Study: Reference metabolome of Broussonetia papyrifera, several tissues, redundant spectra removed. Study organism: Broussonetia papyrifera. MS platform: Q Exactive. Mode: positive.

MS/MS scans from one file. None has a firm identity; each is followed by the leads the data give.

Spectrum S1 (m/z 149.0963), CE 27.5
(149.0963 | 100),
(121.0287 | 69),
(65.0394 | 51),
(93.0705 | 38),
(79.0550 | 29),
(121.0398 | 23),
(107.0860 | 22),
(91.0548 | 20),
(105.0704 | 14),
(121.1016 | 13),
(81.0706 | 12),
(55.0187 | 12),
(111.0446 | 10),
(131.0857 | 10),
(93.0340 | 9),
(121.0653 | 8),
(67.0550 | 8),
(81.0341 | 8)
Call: Composition C10H13O+; not identified further.
Assigned peaks: 149.0963 = C10H13O+ (precursor); 131.0857 = C10H11+; 121.1016 = C9H13+; 121.0653 = C8H9O+; 107.0860 = C8H11+; 105.0704 = C8H9+; 93.0705 = C7H9+; 93.0340 = C6H5O+; 91.0548 = C7H7+; 81.0706 = C6H9+; 81.0341 = C5H5O+; 79.0550 = C6H7+; 67.0550 = C5H7+; 65.0394 = C5H5+; 55.0187 = C3H3O+

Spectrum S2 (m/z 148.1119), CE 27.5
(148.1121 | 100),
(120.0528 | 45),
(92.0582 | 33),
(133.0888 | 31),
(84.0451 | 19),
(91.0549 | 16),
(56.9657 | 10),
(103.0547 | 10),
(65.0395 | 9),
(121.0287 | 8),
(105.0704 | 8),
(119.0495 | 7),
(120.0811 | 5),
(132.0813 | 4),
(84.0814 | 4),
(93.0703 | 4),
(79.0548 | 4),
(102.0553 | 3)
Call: Tentative composition C10H14N+.

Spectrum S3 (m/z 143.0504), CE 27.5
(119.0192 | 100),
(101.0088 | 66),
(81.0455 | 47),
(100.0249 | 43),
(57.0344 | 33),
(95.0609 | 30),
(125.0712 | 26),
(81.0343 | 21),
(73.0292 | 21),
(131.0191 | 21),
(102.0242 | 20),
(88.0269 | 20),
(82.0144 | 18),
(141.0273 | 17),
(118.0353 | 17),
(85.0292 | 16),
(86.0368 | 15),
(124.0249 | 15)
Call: Fragments with one fitting formula: 95.0609 C5H7N2+, 81.0455 C4H5N2+. No formula scored well. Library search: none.

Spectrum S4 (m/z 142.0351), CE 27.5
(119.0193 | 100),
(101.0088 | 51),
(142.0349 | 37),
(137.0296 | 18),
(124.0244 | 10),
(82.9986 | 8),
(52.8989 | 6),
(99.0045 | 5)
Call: Likely magnesium adduct ion: MgC4H8NO3+.

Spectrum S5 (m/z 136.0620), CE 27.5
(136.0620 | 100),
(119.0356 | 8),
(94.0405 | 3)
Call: Composition C5H6N5+; not identified further.
Assigned peaks: 136.0620 = C5H6N5+ (precursor); 119.0356 = C5H3N4+; 94.0405 = C4H4N3+

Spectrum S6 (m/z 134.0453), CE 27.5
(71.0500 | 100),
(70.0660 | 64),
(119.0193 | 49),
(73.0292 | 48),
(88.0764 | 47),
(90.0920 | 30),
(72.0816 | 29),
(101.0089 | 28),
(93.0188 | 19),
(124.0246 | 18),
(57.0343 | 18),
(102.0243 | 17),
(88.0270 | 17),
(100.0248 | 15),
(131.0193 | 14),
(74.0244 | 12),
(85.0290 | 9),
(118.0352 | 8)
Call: C4H8NO4+; most likely C4H7NO4 as [M+H]+. No structure assigned.

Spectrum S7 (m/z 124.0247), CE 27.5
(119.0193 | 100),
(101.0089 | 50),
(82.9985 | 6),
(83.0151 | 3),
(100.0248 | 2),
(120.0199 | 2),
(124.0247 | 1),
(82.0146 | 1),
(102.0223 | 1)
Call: Likely magnesium adduct ion: MgC4H6NO2+.

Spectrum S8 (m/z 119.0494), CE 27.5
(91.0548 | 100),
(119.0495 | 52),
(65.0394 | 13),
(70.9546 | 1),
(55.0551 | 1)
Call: Tentative composition C8H7O+.
Structure candidates, most likely first: Benzofuran, c1ccc2occc2c1 as [M+H]+: 0.27; Phenylacetic acid, O=C(O)Cc1ccccc1 as [M+H-H2O]+: 0.05; Isobenzofuran, c1ccc2cocc2c1 as [M+H]+: 0.03; not listed: 0.65
Assigned peaks: 119.0495 = C8H7O+ (precursor); 91.0548 = C7H7+; 65.0394 = C5H5+

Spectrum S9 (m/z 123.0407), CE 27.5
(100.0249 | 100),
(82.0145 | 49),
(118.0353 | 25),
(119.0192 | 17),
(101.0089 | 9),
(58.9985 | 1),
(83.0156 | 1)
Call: Likely magnesium adduct ion: MgC4H7N2O+.

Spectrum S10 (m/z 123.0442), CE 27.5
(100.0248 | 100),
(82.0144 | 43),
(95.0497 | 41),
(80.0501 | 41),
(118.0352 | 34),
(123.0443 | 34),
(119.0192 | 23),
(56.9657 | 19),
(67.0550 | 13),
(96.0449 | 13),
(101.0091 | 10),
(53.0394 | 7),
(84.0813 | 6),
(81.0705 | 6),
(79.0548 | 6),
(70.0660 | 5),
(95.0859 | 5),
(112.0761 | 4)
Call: Composition C7H7O2+; not identified further. Some main peaks are unassigned, so the spectrum may be mixed.

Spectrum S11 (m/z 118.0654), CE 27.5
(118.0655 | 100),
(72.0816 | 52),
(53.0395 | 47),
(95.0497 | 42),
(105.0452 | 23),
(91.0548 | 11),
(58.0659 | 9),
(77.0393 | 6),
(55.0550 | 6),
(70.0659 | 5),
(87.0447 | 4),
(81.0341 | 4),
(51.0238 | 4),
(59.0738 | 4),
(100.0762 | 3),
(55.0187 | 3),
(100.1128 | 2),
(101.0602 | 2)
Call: Composition C8H8N+; not identified further.

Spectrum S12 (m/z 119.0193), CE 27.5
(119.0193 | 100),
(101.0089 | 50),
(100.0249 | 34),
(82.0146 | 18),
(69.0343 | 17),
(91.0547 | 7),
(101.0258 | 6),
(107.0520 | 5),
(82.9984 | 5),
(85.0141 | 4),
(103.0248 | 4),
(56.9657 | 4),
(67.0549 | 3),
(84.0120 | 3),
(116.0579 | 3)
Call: Likely magnesium adduct ion: MgC2H7O4+.

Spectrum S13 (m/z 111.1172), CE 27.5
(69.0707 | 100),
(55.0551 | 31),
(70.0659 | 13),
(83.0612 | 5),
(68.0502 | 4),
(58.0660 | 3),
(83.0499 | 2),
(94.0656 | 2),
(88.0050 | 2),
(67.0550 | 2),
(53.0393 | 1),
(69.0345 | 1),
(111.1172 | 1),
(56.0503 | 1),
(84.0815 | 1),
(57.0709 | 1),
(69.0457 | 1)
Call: Neutral losses: C3H6 to 69.0707, C4H8 to 55.0551. No formula scored well. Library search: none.

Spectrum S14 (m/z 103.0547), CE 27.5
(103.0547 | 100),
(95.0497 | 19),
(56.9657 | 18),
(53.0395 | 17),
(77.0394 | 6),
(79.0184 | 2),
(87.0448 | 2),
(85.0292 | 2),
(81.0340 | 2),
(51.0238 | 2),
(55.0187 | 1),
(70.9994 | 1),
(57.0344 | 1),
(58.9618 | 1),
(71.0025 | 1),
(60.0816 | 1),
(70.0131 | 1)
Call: No formula scored well. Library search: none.

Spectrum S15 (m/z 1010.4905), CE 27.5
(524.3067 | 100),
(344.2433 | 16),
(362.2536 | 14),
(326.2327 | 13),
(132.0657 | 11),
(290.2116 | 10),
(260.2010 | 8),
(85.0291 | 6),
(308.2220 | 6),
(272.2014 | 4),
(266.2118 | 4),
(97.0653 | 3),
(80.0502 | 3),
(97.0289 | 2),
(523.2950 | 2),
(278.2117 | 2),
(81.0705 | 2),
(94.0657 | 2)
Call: Fragments with one fitting formula: 132.0657 C5H10NO3+, 85.0291 C4H5O2+. No formula scored well. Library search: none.
